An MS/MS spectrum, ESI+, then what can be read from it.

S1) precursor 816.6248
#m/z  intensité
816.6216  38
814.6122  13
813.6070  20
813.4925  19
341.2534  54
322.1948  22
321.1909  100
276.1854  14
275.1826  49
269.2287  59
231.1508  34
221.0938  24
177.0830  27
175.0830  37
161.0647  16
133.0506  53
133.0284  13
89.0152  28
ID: No annotation. RT 291 s.

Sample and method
Species: Pseudo-nitzschia multistriata
Instrument: impact HD
Sample: extract: methanol; C18 solid phase extraction; material: culture supernatant (exometabolome)
Study: Pseudo-nitzschia multistriata
Tags: Pseudo-nitzschia, Natural Products, Endometabolome, Exometabolome
